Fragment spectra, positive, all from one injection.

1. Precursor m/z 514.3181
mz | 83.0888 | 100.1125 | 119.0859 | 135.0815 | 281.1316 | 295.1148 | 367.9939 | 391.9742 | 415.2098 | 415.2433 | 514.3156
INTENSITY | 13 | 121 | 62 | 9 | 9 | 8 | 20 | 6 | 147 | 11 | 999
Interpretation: Candidate ion formulas, none certain: C30H44NO6+ (74% of fragment height). Under C30H44NO6+: peaks explained: 415.2098 C24H31O6+, 295.1148 C15H19O6+, 281.1316 C22H17+, 135.0815 C9H11O+, 119.0859 C9H11+, 100.1125 C6H14N+. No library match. Eluted at 0.7 min.

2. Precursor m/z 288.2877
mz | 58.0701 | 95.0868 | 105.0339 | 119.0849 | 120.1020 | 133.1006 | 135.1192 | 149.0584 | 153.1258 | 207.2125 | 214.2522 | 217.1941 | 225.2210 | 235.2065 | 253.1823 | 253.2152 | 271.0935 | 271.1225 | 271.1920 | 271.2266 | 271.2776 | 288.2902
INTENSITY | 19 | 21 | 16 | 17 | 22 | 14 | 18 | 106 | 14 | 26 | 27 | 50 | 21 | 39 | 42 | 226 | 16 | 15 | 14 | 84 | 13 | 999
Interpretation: Tentative composition C17H38NO2+. Eluted at 0.7 min.

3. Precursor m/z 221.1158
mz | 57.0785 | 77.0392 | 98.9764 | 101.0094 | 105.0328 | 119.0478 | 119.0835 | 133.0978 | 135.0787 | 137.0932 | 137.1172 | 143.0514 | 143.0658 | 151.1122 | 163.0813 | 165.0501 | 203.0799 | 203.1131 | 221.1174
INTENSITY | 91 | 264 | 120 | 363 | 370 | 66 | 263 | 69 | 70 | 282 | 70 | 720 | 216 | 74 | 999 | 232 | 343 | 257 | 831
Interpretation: Tentative composition C13H17O3+. This spectrum alone may not be enough to confirm it. Eluted at 0.8 min.

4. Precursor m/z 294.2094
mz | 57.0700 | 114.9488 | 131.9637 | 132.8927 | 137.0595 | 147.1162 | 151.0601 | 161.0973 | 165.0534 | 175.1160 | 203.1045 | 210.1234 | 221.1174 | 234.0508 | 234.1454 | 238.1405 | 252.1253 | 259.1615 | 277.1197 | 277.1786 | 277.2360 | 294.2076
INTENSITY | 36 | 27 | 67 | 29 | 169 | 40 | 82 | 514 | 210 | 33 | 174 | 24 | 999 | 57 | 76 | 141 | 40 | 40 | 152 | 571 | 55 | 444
assignment | - | - | - | - | C8H9O2+ (C9H19NO lost) | C11H15+ (C6H13NO3 lost) | - | - | C9H9O3+ (C8H19N lost) | - | - | - | C13H17O3+ (C4H11N lost) | - | - | - | - | - | - | C17H25O3+ (NH3 lost) | - | C17H28NO3+ (precursor)
Interpretation: Tentative composition C17H28NO3+. This scan alone may not settle the call. Eluted at 0.8 min.

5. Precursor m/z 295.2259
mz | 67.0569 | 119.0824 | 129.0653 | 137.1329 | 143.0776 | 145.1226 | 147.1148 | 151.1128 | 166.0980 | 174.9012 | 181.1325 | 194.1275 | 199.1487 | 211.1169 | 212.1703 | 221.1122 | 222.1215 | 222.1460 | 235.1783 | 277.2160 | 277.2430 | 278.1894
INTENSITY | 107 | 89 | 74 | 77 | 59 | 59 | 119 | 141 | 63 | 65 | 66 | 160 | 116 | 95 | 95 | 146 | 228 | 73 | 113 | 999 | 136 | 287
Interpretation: Ion formula C18H31O3+; adduct and structure open. This scan alone may not settle the call. Eluted at 0.8 min.

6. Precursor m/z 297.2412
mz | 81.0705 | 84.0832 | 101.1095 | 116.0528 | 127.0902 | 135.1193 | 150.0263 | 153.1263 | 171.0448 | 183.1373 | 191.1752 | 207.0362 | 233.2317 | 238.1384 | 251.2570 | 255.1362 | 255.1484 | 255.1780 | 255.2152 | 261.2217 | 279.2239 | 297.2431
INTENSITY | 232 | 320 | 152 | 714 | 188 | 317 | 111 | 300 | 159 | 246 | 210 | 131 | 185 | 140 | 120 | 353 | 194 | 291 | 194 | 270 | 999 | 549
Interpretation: Ion formula C18H33O3+; adduct and structure open. This scan alone may not settle the call. Much of the strong signal is not assigned to this ion. Eluted at 0.8 min.

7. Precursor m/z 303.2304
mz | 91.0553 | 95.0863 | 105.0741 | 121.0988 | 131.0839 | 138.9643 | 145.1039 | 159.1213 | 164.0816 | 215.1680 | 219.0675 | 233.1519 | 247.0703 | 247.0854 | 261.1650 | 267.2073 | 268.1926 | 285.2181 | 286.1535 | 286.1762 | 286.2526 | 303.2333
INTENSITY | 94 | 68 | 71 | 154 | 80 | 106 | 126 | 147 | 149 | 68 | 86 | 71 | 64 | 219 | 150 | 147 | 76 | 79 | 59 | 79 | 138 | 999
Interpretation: Tentative composition C20H31O2+. This scan alone may not settle the call. Eluted at 0.8 min.

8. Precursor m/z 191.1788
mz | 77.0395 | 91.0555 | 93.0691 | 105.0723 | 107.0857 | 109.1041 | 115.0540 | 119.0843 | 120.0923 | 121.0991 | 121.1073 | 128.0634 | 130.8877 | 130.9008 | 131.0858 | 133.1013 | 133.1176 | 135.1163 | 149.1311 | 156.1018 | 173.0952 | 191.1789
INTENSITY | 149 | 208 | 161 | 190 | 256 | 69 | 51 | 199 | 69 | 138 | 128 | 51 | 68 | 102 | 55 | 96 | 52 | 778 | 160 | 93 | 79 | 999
assignment | C6H5+ (C8H18 lost) | - | C7H9+ (C7H14 lost) | - | C8H11+ (C6H12 lost) | - | - | C9H11+ (C5H12 lost) | - | - | - | - | - | - | - | C10H13+ (C4H10 lost) | - | C10H15+ (C4H8 lost) | C11H17+ (C3H6 lost) | - | - | C14H23+ (precursor)
Interpretation: Ion formula C14H23+; adduct and structure open. This scan alone may not settle the call. Eluted at 0.8 min.

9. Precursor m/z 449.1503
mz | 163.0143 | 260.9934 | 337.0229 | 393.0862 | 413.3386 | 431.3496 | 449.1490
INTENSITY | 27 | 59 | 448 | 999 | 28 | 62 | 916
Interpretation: Precursor loses C4H8 to 393.0862. Candidate ion formulas, none certain: C20H25N4O6S+ (75% of fragment height). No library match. Eluted at 0.9 min.

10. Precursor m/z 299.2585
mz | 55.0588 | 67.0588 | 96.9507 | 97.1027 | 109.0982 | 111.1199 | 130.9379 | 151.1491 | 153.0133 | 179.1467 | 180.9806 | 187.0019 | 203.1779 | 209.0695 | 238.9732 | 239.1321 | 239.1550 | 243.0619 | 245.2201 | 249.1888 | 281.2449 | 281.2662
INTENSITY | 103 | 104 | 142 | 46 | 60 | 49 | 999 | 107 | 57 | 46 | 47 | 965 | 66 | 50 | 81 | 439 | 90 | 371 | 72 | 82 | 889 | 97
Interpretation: Ion C18H35O3+, likely [M+H]+ of C18H34O3; structure open. Much of the strong signal is not assigned to this ion. Eluted at 0.9 min.

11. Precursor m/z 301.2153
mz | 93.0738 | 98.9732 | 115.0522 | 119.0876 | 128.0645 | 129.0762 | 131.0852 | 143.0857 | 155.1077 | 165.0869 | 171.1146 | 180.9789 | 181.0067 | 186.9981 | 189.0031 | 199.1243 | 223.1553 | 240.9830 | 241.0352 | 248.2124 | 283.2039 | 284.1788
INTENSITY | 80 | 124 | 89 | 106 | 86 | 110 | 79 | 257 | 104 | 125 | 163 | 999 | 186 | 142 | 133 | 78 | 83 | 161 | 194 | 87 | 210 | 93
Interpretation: Precursor loses H2O to 283.2039. Small ions: 155.1077 C9H15O2+, 143.0857 C11H11+, 131.0852 C10H11+. No confident formula. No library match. Eluted at 0.9 min.

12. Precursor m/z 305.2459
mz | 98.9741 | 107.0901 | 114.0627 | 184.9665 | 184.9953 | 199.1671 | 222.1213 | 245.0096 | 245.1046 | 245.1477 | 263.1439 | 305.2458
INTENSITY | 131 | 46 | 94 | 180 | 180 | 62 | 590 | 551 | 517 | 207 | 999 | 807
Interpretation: Ion formula C18H34NaO2+; adduct and structure open. Another ion of the same compound would help confirm this. Eluted at 0.9 min.

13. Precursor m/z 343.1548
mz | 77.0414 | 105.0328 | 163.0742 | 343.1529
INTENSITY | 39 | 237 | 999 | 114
assignment | - | C7H5O+ | C10H11O2+ (C10H12O3 lost) | C20H23O5+ (precursor)
Interpretation: [M+H]+ of C20H22O5; best candidate, uncertain: Di(propylene glycol) dibenzoate, CC(COCC(C)OC(=O)c1ccccc1)OC(=O)c1ccccc1. Likely class: Benzene and substituted derivatives. Eluted at 0.9 min.
Candidates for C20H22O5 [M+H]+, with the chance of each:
  0.69 Di(propylene glycol) dibenzoate, CC(COCC(C)OC(=O)c1ccccc1)OC(=O)c1ccccc1
  0.09 2-(2-benzoyloxypropoxy)propyl benzoate, CC(COC(=O)c1ccccc1)OCC(C)OC(=O)c1ccccc1
  0.08 3-(3-benzoyloxypropoxy)propyl benzoate, O=C(OCCCOCCCOC(=O)c1ccccc1)c1ccccc1
  0.08 2-(1-benzoyloxypropan-2-yloxy)propyl benzoate, CC(COC(=O)c1ccccc1)OC(C)COC(=O)c1ccccc1
  0.06 other

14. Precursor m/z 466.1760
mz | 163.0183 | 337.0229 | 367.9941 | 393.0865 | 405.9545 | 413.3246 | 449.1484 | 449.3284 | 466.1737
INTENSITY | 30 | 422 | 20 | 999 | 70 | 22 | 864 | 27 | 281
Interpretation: Precursor loses NH3 to 449.1484. Candidate ion formulas, none certain: C28H24N3O4+ (66% of fragment height). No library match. Eluted at 0.9 min.

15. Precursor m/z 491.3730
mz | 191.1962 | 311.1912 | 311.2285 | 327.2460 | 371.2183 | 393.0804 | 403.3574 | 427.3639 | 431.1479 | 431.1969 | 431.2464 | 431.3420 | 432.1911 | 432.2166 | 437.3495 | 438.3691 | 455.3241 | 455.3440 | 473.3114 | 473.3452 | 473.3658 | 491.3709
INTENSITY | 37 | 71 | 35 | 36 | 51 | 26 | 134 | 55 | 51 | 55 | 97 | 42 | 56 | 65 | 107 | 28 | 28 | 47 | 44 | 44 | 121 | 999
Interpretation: Tentative composition C30H51O5+. Eluted at 0.9 min.

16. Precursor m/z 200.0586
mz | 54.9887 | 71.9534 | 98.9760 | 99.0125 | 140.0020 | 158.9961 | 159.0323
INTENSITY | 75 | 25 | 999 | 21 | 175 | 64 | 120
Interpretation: Reads as calcium adduct ion (CaC7H14NO3+). Eluted at 0.9 min.

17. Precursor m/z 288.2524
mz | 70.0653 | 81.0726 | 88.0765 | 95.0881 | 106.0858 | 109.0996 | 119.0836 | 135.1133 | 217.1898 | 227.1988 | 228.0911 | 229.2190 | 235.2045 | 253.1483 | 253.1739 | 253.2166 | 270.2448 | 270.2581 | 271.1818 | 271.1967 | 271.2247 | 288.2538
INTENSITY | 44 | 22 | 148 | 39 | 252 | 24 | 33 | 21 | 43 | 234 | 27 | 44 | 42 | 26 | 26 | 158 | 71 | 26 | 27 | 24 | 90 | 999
assignment | C4H8N+ | - | C4H10NO+ | - | C4H12NO2+ (C12H22O lost) | C8H13+ (C8H21NO3 lost) | - | - | - | C14H27O2+ (C2H7NO lost) | - | - | C16H27O+ (2 H2O + NH3 lost) | - | - | C16H29O2+ (H2O + NH3 lost) | - | - | - | - | C16H31O3+ (NH3 lost) | C16H34NO3+ (precursor)
Interpretation: [M+H]+ of C16H33NO3; probably Lauryl diethanolamide, CCCCCCCCCCCC(=O)N(CCO)CCO or a near isomer. Likely class: Fatty Acyls. Eluted at 0.9 min.
Candidates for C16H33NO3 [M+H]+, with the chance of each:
  0.86 Lauryl diethanolamide, CCCCCCCCCCCC(=O)N(CCO)CCO
  0.14 other

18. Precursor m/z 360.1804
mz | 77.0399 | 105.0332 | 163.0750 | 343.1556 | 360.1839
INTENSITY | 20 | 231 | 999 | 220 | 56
assignment | - | C7H5O+ | C10H11O2+ (C10H15NO3 lost) | C20H23O5+ (NH3 lost) | C20H26NO5+ (precursor)
Interpretation: Tentatively Di(propylene glycol) dibenzoate, CC(COCC(C)OC(=O)c1ccccc1)OC(=O)c1ccccc1 or a related isomer (C20H22O5, [M+NH4]+). Eluted at 1.0 min.
Candidates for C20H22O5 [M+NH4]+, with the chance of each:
  0.40 Di(propylene glycol) dibenzoate, CC(COCC(C)OC(=O)c1ccccc1)OC(=O)c1ccccc1
  0.08 3-(3-benzoyloxypropoxy)propyl benzoate, O=C(OCCCOCCCOC(=O)c1ccccc1)c1ccccc1
  0.04 2-(2-benzoyloxypropoxy)propyl benzoate, CC(COC(=O)c1ccccc1)OCC(C)OC(=O)c1ccccc1
  0.03 2-(1-benzoyloxypropan-2-yloxy)propyl benzoate, CC(COC(=O)c1ccccc1)OC(C)COC(=O)c1ccccc1
  0.45 other

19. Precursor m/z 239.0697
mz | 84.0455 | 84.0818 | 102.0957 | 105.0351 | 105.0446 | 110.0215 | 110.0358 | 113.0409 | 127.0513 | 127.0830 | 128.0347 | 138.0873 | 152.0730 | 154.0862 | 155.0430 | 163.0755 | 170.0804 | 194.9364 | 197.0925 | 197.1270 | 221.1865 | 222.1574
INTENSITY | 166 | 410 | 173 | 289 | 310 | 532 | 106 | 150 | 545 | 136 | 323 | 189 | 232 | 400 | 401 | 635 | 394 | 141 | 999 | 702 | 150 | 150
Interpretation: Small ions: 84.0818 C5H10N+, 84.0455 C4H6NO+. No confident formula. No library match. Eluted at 1.0 min.

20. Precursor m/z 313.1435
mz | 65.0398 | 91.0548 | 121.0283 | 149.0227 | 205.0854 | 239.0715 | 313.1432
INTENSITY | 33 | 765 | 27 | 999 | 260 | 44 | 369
assignment | - | C7H7+ | - | C8H5O3+ (C11H16O lost) | C12H13O3+ (C7H8O lost) | C15H11O3+ (C4H10O lost) | C19H21O4+ (precursor)
Interpretation: [M+H]+ of C19H20O4; probably Benzyl butyl phthalate, CCCCOC(=O)c1ccccc1C(=O)OCc1ccccc1 or a near isomer. Likely class: Benzene and substituted derivatives. Eluted at 1.0 min.
Candidates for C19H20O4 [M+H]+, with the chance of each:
  0.45 Benzyl butyl phthalate, CCCCOC(=O)c1ccccc1C(=O)OCc1ccccc1
  0.55 other

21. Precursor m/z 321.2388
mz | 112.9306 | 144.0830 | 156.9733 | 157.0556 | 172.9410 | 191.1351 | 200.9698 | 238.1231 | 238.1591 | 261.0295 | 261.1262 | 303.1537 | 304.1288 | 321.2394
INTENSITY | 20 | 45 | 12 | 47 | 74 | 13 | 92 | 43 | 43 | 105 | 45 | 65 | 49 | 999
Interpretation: Tentative composition C18H34NaO3+. Another ion of the same compound would help confirm this. Eluted at 1.1 min.

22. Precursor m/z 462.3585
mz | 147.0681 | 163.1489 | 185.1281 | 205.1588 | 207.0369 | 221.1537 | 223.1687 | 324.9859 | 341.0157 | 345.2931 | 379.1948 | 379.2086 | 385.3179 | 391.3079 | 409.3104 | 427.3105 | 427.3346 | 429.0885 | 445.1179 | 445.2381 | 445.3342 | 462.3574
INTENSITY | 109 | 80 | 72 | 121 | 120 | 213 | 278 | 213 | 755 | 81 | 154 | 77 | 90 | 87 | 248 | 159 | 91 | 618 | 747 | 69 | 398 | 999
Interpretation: Tentative composition C28H48NO4+. This scan alone may not settle the call. Eluted at 1.2 min.

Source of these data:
Sample origin: Homo sapiens
Sample metadata: material: plasma
Project: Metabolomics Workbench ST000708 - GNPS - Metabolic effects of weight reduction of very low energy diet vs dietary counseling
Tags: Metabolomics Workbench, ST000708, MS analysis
